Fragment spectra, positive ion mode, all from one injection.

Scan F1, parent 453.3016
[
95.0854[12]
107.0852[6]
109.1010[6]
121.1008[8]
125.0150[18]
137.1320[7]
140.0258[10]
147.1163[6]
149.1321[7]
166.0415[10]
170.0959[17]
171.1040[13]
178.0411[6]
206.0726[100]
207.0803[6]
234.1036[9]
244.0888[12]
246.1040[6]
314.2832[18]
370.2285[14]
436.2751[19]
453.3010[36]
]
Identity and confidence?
Ranked ion formulas (unconfirmed): C29H42ClN2+ 0.39. Losses from the precursor: NH3 to 436.2751. Low-mass fragments fit 170.0959 C12H12N+, 149.1321 C11H17+, 147.1163 C11H15+, 137.1320 C10H17+, 121.1008 C9H13+, 109.1010 C8H13+, 107.0852 C8H11+, 95.0854 C7H11+. RT 32.8 min.

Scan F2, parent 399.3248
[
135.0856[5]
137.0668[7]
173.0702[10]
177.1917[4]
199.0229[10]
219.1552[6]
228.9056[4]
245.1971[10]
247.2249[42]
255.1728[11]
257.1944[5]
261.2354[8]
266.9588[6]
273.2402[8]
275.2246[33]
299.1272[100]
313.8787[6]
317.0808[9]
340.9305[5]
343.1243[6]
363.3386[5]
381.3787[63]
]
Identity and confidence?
Composition C27H43O2+; not identified further. This scan alone may not settle the call. Much of the strong signal is not assigned to this ion. RT 33.0 min.

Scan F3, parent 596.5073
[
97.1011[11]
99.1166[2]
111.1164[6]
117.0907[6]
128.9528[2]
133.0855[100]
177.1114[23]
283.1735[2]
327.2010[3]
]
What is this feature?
Tentatively CCCCCCCCCCCCCCCCCCOCCOCCOCCOCCOCCOCCOCCO or a related isomer (C32H66O8, [M+NH4]+). Likely class: Organooxygen compounds. Estimated probability 0.68. RT 34.0 min.
Possible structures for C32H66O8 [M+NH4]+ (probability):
- 68% CCCCCCCCCCCCCCCCCCOCCOCCOCCOCCOCCOCCOCCO
- 32% not listed
Annotated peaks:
- 97.1011 = C7H13+
- 111.1164 = C8H15+
- 117.0907 = C6H13O2+

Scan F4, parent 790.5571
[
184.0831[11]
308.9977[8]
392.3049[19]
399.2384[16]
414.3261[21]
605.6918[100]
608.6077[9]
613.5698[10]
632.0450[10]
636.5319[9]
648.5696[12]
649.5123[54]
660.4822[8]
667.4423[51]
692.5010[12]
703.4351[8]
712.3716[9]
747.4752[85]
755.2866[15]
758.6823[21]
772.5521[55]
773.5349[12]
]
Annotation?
Tentative composition C42H81NO10P+. This scan alone may not settle the call. RT 34.1 min.

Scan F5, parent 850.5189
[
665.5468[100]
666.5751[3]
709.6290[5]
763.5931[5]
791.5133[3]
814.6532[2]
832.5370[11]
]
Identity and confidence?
Composition C46H77NO11P+; not identified further. Likely class: Glycerophospholipids. This scan alone may not settle the call. Estimated probability 0.91. RT 34.2 min.
Annotated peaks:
- 665.5468 = C44H73O4+

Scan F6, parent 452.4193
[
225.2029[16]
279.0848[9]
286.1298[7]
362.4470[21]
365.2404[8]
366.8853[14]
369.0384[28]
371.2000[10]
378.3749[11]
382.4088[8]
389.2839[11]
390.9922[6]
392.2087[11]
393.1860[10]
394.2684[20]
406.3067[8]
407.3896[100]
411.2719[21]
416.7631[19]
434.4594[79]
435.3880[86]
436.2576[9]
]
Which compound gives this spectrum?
Tentative composition C27H54N3O2+. RT 34.2 min.

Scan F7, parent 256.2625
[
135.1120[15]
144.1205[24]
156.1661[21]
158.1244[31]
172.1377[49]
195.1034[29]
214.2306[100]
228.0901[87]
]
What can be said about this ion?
Tentative composition C16H34NO+. RT 36.3 min.

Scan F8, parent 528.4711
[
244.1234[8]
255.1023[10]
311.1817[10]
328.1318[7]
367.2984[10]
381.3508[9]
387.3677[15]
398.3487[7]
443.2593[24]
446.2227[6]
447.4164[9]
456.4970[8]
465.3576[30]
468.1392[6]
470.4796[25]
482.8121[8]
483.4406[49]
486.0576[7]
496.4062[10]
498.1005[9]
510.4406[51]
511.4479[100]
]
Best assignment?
Ranked ion formulas (unconfirmed): C30H62N3O4+ 0.46. RT 37.0 min.

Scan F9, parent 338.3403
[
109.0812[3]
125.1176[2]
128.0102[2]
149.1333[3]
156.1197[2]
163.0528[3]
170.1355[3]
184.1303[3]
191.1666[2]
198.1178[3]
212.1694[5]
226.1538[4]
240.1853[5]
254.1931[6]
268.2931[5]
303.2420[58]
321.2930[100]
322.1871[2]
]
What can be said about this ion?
Composition C22H44NO+; not identified further. This scan alone may not settle the call. Much of the strong signal is not assigned to this ion. RT 37.5 min.

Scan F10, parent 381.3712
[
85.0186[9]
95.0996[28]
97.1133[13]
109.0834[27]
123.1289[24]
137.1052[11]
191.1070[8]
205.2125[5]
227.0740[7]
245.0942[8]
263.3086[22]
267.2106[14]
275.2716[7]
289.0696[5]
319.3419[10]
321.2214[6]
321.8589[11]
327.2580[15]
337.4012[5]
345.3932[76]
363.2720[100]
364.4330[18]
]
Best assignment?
Composition C25H49O2+; not identified further. This scan alone may not settle the call. RT 37.9 min.

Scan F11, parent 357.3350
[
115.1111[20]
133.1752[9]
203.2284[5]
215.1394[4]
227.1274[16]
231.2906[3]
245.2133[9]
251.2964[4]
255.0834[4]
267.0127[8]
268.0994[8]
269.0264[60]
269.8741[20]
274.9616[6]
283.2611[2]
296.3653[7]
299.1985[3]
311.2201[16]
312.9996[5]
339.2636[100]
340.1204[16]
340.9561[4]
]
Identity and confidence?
Tentative composition C22H45O3+. Another ion of the same compound would help confirm this. Much of the strong signal is not assigned to this ion. RT 39.6 min.

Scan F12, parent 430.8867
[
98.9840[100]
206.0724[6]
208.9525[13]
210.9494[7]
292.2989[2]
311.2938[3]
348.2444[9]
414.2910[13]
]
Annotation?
Likely inorganic or metal-containing ion. This scan alone may not settle the call. Estimated probability 0.78. RT 40.8 min.

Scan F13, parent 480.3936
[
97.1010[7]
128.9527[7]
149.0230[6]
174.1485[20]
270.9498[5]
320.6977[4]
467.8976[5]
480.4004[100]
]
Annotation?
Low-mass fragments fit 174.1485 C9H20NO2+, 97.1010 C7H13+. RT 41.5 min.

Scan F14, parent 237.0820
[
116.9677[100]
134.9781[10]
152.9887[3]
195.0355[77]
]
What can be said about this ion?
Reads as calcium adduct ion (CaC8H21O3S+). Estimated probability 0.93. RT 41.5 min.

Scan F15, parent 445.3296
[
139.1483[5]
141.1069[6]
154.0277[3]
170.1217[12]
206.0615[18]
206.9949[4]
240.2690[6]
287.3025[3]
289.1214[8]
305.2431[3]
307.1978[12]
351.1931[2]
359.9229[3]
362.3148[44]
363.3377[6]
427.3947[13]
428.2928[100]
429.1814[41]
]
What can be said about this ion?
Tentative composition C28H45O4+. RT 41.6 min.

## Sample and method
Species: Mus musculus
Acquired on: LTQ Orbitrap Velos
Study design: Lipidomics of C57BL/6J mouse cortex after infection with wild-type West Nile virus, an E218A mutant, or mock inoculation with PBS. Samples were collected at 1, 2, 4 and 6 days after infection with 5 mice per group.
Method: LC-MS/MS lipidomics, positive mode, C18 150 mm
Material: brain cortex
Treatment: West Nile virus E218A mutant
Time: 4 days
Extract: MPLEx chloroform/methanol, lipid phase
Strain: C57BL/6J
Project: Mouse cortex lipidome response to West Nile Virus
